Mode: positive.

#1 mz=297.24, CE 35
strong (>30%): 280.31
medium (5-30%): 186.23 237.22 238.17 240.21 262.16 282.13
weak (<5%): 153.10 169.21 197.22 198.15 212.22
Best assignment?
Composition C18H33O3+; not identified further. A better scan would help confirm this. Elutes at 5477 s.

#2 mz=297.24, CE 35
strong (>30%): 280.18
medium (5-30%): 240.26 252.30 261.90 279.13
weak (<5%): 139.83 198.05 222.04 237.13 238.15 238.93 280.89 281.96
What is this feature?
Composition C18H33O3+; not identified further. A better scan would help confirm this. Elutes at 5468 s.

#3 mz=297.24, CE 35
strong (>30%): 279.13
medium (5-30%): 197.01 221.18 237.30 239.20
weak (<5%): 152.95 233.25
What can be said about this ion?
Best ion formula, uncertain: C18H33O3+. A better scan would help confirm this. Elutes at 5524 s.

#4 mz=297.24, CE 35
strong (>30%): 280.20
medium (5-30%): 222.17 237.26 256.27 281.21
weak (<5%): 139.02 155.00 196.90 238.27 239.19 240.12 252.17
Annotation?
Best ion formula, uncertain: C18H33O3+. A better scan would help confirm this. Elutes at 5533 s.

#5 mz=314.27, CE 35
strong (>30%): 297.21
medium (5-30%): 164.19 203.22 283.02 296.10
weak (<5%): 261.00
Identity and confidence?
Best ion formula, uncertain: C18H36NO3+. Another ion of the same compound would help confirm this. Elutes at 5467 s.

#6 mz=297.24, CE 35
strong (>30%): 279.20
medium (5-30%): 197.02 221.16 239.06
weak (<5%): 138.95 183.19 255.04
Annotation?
Best ion formula, uncertain: C18H33O3+. A better scan would help confirm this. Elutes at 5520 s.

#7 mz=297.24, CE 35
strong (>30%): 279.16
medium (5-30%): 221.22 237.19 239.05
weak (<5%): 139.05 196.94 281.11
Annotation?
Composition C18H33O3+; not identified further. A better scan would help confirm this. Elutes at 5471 s.

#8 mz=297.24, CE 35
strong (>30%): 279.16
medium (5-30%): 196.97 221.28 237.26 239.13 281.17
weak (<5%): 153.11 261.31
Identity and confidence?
Composition C18H33O3+; not identified further. A better scan would help confirm this. Elutes at 5469 s.

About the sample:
Instrument: LTQ-FT (Thermo Fisher Scientific)
This injection: a blank or control run
Title: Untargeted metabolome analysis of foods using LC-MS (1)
